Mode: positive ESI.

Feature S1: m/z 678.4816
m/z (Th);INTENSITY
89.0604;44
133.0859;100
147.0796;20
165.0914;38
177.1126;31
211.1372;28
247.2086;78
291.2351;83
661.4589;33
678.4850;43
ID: Tentative composition C35H68NO11+. Retention 6.7 min.
Peak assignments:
  m/z 678.4850 C35H68NO11+ precursor
  m/z 661.4589 C35H65O11+ loss of NH3
  m/z 291.2351 C19H31O2+
  m/z 247.2086 C17H27O+
  m/z 211.1372 C15H17N+•
  m/z 165.0914 C10H13O2+
  m/z 89.0604 C4H9O2+

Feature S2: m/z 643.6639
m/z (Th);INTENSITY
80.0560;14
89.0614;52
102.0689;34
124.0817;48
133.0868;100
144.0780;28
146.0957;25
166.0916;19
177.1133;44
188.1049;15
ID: Unknown. Retention 5.0 min.

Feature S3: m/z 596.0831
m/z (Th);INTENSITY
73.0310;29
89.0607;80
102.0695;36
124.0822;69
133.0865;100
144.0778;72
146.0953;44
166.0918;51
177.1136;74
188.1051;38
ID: Small ions: 89.0607 C4H9O2+. Possible markers: 89.0607 (polyethylene glycol unit). Retention 5.0 min.

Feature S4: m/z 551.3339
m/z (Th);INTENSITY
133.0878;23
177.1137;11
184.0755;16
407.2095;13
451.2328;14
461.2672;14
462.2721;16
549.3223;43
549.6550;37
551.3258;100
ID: Unknown. Retention 6.5 min.

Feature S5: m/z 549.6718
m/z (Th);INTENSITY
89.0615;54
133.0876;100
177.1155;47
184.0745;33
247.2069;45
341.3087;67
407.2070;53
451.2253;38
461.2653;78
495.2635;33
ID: Not annotated. Retention 6.5 min.

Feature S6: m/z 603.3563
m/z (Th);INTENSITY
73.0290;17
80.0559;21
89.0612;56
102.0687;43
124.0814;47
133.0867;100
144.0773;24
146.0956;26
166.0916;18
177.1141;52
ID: Small ions: 89.0612 C4H9O2+, 73.0290 C3H5O2+. Possible markers: 89.0612 (polyethylene glycol unit). Retention 5.0 min.

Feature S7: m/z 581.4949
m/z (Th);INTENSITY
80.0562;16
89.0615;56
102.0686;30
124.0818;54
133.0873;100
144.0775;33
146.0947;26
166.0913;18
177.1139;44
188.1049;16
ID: No confident match or formula. Retention 5.0 min.

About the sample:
Species: Homo sapiens
Mass spectrometer: impact
Run details: clinical group: inflammatory bowel disease; material: intestinal biopsy
Keywords: IBD, Biopsy, GNPS, metabolomics
